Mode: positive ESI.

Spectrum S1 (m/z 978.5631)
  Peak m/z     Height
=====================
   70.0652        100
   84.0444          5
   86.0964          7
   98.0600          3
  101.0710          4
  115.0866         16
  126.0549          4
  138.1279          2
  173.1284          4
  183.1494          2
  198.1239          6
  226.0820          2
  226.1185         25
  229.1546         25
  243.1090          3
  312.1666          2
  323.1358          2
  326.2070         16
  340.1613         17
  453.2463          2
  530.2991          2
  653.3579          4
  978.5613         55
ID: Fragments: 226.1185 C10H16N3O3+, 70.0652 C4H8N+. Best ion formula, uncertain: C45H76N11O13+. Eluted at 275 s.

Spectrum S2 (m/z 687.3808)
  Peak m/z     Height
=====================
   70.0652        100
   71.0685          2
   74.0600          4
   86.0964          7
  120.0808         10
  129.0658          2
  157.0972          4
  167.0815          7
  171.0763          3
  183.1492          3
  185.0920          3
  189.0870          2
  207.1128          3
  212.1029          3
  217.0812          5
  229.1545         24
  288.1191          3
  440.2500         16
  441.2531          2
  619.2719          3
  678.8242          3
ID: Likely formula C33H50N8O8 ([M+H]+, ion C33H51N8O8+). Class: Polypeptides. A better scan would help confirm this. Eluted at 275 s.

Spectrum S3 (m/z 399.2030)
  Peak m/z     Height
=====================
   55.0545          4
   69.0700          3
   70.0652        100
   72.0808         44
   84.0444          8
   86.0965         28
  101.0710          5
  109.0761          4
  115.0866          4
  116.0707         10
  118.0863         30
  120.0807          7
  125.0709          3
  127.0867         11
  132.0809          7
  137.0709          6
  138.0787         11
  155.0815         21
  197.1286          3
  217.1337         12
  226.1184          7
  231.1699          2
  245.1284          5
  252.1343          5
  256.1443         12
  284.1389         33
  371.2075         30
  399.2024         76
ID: Precursor loses CO to 371.2075. Likely formula C21H26N4O4 ([M+H]+, ion C21H27N4O4+). Eluted at 276 s.

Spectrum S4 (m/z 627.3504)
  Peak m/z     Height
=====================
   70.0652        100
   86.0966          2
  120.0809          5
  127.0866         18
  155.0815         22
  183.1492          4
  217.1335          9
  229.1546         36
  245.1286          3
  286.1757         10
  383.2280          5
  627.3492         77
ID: Fragment formulas: 229.1546 C11H21N2O3+, 155.0815 C7H11N2O2+, 127.0866 C6H11N2O+, 70.0652 C4H8N+. Likely Isoleucine, L-prolyl-phenylalanyl-prolylglycyl-prolyl-, CCC(C)C(NC(=O)C1CCCN1C(=O)CNC(=O)C1CCCN1C(=O)C(Cc1ccccc1)NC(=O)C1CCCN1)C(=O)O or a close isomer (C32H46N6O7, [M+H]+). Class: Polypeptides. Eluted at 276 s.
Structure candidates for C32H46N6O7 [M+H]+, most likely first: Isoleucine, L-prolyl-phenylalanyl-prolylglycyl-prolyl-, CCC(C)C(NC(=O)C1CCCN1C(=O)CNC(=O)C1CCCN1C(=O)C(Cc1ccccc1)NC(=O)C1CCCN1)C(=O)O 74%; other 26%

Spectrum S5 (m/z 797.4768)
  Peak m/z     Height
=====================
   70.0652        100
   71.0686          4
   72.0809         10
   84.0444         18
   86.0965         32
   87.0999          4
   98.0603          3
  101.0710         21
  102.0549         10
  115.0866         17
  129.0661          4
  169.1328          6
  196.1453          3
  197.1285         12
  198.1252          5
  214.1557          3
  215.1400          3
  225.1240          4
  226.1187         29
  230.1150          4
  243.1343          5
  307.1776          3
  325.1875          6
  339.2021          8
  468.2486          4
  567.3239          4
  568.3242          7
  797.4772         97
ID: Likely formula C37H64N8O11 ([M+H]+, ion C37H65N8O11+). A better scan would help confirm this. Eluted at 276 s.

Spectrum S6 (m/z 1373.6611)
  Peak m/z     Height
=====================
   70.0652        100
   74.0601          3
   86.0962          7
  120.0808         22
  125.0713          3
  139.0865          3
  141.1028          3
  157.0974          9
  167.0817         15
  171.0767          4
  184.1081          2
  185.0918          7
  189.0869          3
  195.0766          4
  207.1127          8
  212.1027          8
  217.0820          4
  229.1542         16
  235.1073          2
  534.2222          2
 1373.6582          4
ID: Fragments with one fitting formula: 167.0817 C8H11N2O2+, 157.0974 C7H13N2O2+, 120.0808 C8H10N+, 86.0962 C5H12N+, 70.0652 C4H8N+. No confident formula. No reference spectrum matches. Eluted at 277 s.

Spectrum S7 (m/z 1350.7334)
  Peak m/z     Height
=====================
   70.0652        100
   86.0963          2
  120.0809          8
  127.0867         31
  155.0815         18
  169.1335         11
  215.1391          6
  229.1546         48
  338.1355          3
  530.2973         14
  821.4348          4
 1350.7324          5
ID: Fragments with one fitting formula: 169.1335 C9H17N2O+, 155.0815 C7H11N2O2+, 127.0867 C6H11N2O+, 120.0809 C8H10N+, 70.0652 C4H8N+. No confident formula. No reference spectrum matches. Eluted at 277 s.

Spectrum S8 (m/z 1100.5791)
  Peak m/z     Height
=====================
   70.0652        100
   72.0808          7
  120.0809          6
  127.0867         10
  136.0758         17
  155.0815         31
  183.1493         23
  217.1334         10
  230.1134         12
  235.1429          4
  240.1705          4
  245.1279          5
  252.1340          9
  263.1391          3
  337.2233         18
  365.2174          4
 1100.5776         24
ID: Fragment formulas: 155.0815 C7H11N2O2+, 70.0652 C4H8N+. [M+H]+ of C55H77N11O13; a weak lead is CCC(C)C(NC(=O)C1CCCN1C(=O)CNC(=O)C1CCCN1C(=O)C(Cc1ccccc1)NC(=O)C1CCCN1C(=O)C(Cc1ccc(O)cc1)NC(=O)C(N)C(C)C)C(=O)N1CCCC1C(=O)NC(CC(N)=O)C(=O)O or something close to it. Class: Carboxylic acids and derivatives. Eluted at 278 s.
Structure candidates for C55H77N11O13 [M+H]+, most likely first: CCC(C)C(NC(=O)C1CCCN1C(=O)CNC(=O)C1CCCN1C(=O)C(Cc1ccccc1)NC(=O)C1CCCN1C(=O)C(Cc1ccc(O)cc1)NC(=O)C(N)C(C)C)C(=O)N1CCCC1C(=O)NC(CC(N)=O)C(=O)O 56%; other 44%

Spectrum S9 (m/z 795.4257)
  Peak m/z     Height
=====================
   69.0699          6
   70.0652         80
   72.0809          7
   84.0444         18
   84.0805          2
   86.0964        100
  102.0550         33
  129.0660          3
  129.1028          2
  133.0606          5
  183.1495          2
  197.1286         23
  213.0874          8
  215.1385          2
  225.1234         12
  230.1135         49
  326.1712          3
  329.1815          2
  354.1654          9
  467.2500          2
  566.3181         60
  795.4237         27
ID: Likely formula C36H58N8O12 ([M+H]+, ion C36H59N8O12+). Eluted at 279 s.

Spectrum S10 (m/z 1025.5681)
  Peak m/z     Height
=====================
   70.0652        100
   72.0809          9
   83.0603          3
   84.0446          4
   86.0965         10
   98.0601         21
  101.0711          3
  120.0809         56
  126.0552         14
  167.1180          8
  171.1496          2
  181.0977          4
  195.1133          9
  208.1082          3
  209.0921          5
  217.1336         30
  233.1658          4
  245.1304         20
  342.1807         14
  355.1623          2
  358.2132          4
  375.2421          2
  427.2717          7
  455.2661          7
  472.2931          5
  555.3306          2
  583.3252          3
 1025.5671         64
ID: Peaks explained: 120.0809 C8H10N+, 70.0652 C4H8N+. Best ion formula, uncertain: C50H77N10O13+. Eluted at 280 s.

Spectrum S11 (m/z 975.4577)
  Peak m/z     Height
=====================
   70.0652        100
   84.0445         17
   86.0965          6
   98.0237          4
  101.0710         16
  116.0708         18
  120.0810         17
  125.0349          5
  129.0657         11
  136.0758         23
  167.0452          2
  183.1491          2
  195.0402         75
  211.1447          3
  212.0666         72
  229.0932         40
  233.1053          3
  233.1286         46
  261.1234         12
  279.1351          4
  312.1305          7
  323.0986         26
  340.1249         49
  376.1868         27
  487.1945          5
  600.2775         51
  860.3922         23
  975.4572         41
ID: Assigned ions: 212.0666 C8H10N3O4+, 195.0402 C8H7N2O4+, 70.0652 C4H8N+. Likely formula C47H62N10O13 ([M+H]+, ion C47H63N10O13+). Eluted at 281 s.

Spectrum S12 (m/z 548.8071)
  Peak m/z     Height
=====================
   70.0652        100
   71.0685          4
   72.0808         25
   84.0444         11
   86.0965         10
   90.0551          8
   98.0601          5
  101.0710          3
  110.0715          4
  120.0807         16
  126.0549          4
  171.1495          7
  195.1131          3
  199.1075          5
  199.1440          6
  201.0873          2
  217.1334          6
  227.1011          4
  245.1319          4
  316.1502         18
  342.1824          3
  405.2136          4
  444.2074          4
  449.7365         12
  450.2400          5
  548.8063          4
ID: Fragments with one fitting formula: 120.0807 C8H10N+, 86.0965 C5H12N+, 84.0444 C4H6NO+, 72.0808 C4H10N+, 70.0652 C4H8N+. No confident formula. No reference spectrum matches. Eluted at 282 s.

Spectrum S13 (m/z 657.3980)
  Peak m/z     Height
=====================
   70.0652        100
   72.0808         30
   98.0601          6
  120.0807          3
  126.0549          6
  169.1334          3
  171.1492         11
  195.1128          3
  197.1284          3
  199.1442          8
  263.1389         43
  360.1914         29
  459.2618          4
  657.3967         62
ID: [M+H]+ of C34H52N6O7; a weak lead is CC(C)C(N)C(=O)NC(C(=O)NC(C(=O)N1CCCC1C(=O)N1CCCC1C(=O)NC(Cc1ccccc1)C(=O)O)C(C)C)C(C)C or something close to it. Class: Polypeptides. Eluted at 283 s.
Structure candidates for C34H52N6O7 [M+H]+, most likely first: CC(C)C(N)C(=O)NC(C(=O)NC(C(=O)N1CCCC1C(=O)N1CCCC1C(=O)NC(Cc1ccccc1)C(=O)O)C(C)C)C(C)C 68%; other 32%

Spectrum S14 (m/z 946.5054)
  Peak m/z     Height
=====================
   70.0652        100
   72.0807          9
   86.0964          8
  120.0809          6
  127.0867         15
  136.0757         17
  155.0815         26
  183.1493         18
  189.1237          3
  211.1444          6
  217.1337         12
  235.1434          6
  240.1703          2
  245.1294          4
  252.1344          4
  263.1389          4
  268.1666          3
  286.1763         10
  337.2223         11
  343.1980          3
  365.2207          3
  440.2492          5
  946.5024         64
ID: Assigned ions: 183.1493 C10H19N2O+, 155.0815 C7H11N2O2+, 136.0757 C8H10NO+, 70.0652 C4H8N+. Best ion formula, uncertain: C48H68N9O11+. Class: Carboxylic acids and derivatives. Eluted at 283 s.

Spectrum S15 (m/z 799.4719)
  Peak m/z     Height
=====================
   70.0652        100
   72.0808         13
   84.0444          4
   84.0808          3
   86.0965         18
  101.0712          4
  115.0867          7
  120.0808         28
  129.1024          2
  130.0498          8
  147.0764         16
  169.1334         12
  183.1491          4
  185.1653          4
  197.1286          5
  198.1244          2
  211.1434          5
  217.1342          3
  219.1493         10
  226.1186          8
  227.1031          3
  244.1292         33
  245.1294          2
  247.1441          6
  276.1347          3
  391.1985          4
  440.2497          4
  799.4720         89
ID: Peaks explained: 244.1292 C10H18N3O4+, 147.0764 C5H11N2O3+, 120.0808 C8H10N+, 86.0965 C5H12N+, 72.0808 C4H10N+, 70.0652 C4H8N+. Best ion formula, uncertain: C40H63N8O9+. Eluted at 284 s.

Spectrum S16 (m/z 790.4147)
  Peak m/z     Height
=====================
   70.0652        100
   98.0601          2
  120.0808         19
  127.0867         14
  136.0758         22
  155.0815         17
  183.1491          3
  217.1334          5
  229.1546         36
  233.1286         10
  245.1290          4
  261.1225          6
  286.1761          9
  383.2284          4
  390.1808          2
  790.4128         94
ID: Assigned ions: 229.1546 C11H21N2O3+, 70.0652 C4H8N+. [M+H]+ of C41H55N7O9; a weak lead is CCC(C)C(NC(=O)C1CCCN1C(=O)CNC(=O)C1CCCN1C(=O)C(Cc1ccccc1)NC(=O)C1CCCN1C(=O)C(N)Cc1ccc(O)cc1)C(=O)O or something close to it. Eluted at 284 s.
Structure candidates for C41H55N7O9 [M+H]+, most likely first: CCC(C)C(NC(=O)C1CCCN1C(=O)CNC(=O)C1CCCN1C(=O)C(Cc1ccccc1)NC(=O)C1CCCN1C(=O)C(N)Cc1ccc(O)cc1)C(=O)O 70%; CC(C)CC(NC(=O)C1CCCN1C(=O)CNC(=O)C1CCCN1C(=O)C(Cc1ccccc1)NC(=O)C1CCCN1C(=O)C(N)Cc1ccc(O)cc1)C(=O)O (in silico) 3%; other 27%

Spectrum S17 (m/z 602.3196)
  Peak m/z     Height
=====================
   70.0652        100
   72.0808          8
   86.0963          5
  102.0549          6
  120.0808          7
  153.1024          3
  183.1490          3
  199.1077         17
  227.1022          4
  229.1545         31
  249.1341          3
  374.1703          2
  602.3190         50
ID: Fragments with one fitting formula: 120.0808 C8H10N+, 102.0549 C4H8NO2+, 86.0963 C5H12N+, 72.0808 C4H10N+, 70.0652 C4H8N+. No confident formula. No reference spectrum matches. Eluted at 285 s.

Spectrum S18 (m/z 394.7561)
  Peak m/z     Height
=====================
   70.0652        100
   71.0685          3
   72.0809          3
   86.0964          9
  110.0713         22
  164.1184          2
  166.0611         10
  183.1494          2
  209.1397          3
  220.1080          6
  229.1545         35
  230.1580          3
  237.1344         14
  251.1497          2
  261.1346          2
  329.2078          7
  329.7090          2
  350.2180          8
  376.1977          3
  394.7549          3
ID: Fragments with one fitting formula: 110.0713 C5H8N3+, 86.0964 C5H12N+, 70.0652 C4H8N+. No confident formula. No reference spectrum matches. Eluted at 285 s.

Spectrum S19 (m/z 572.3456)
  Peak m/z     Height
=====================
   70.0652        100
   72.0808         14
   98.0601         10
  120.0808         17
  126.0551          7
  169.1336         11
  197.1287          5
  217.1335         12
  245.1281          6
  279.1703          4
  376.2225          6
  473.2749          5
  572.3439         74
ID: Peaks explained: 120.0808 C8H10N+, 72.0808 C4H10N+, 70.0652 C4H8N+. [M+H]+ of C30H45N5O6; a weak lead is CC(C)CC(NC(=O)C(Cc1ccccc1)NC(=O)C1CCCN1C(=O)C1CCCN1C(=O)C(N)C(C)C)C(=O)O or something close to it. Class: Polypeptides. Eluted at 285 s.
Structure candidates for C30H45N5O6 [M+H]+, most likely first: CC(C)CC(NC(=O)C(Cc1ccccc1)NC(=O)C1CCCN1C(=O)C1CCCN1C(=O)C(N)C(C)C)C(=O)O 60%; other 40%

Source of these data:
Organism: Pseudomonas aeruginosa
Mass spectrometer: Q Exactive
Study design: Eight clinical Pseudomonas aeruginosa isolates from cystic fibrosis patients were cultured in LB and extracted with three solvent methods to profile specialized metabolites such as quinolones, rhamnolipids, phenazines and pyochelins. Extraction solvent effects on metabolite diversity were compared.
Health: cystic fibrosis clinical isolate
Material: culture
Strain: isolate VVP10
Extract: methanol
Medium: Lysogeny Broth (LB)
Project: P aeruginosa specialized metabolome
Keywords: cystic fibrosis, pseudomonas
Repository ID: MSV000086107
